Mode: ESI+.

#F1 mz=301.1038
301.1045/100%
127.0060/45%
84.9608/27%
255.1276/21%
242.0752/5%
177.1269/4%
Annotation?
The ion is C15H18NaO5+. Another ion of the same compound would help confirm this. It comes off at 2.5 min.

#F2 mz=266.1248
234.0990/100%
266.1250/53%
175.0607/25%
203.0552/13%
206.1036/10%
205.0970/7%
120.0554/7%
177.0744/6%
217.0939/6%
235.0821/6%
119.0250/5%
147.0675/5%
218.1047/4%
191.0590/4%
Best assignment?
Likely formula C11H15N5O3 ([M+H]+, ion C11H16N5O3+). Estimated probability 0.84. It comes off at 2.2 min.
Peaks: 120.0554 = C6H6N3+; 147.0675 = C7H7N4+; 175.0607 = C8H7N4O+; 203.0552 = C9H7N4O2+; 206.1036 = C9H12N5O+; 218.1047 = C10H12N5O+; 234.0990 = C10H12N5O2+; 235.0821 = C10H11N4O3+; 266.1250 = C11H16N5O3+ (precursor)

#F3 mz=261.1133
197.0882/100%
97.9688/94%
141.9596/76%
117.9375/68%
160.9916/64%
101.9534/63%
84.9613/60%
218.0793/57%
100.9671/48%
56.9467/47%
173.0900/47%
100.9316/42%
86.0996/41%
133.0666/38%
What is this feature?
Best ion formula, uncertain: C15H17O4+. Much of the strong signal is not assigned to this ion. It comes off at 2.4 min.

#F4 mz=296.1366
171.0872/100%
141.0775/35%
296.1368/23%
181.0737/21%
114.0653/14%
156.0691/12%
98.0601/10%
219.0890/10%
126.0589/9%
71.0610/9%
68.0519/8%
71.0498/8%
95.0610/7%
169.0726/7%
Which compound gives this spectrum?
Likely formula C12H17N5O4 ([M+H]+, ion C12H18N5O4+). Estimated probability 0.84. It comes off at 2.3 min.
Peaks: 71.0498 = C4H7O+; 71.0610 = C3H7N2+; 95.0610 = C5H7N2+; 98.0601 = C5H8NO+; 114.0653 = C4H8N3O+; 141.0775 = C5H9N4O+; 169.0726 = C6H9N4O2+; 171.0872 = C6H11N4O2+; 219.0890 = C10H11N4O2+; 296.1368 = C12H18N5O4+ (precursor)

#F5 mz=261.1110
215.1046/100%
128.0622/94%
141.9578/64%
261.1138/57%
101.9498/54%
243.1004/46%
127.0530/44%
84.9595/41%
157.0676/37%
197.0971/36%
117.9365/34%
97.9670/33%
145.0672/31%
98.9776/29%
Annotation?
Best ion formula, uncertain: C15H17O4+. It comes off at 2.5 min.

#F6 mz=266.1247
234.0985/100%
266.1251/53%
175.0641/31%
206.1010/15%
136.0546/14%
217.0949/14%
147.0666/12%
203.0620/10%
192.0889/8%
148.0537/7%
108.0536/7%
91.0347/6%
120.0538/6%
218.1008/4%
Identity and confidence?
Likely formula C11H15N5O3 ([M+H]+, ion C11H16N5O3+). Estimated probability 0.83. It comes off at 2.2 min.
Peaks: 147.0666 = C7H7N4+; 192.0889 = C8H10N5O+; 234.0985 = C10H12N5O2+; 266.1251 = C11H16N5O3+ (precursor)

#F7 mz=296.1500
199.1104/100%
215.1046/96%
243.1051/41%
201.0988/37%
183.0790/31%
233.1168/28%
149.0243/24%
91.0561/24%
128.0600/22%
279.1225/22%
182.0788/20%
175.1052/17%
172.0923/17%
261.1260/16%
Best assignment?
The ion is C15H22NO5+. It comes off at 2.4 min.

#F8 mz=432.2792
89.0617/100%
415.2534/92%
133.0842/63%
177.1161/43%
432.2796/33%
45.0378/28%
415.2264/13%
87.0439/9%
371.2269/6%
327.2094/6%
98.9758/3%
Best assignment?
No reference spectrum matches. No confident formula. Neutral losses: NH3 to 415.2534. Fragments with one fitting formula: 87.0439 C4H7O2+. It comes off at 2.3 min.

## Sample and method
Source given for the study: unidentified soil organisms
MS platform: TripleTOF 5600
Method: positive mode, TripleTOF 5600
Material: soil
Project: Nitrogen deposition soil samples
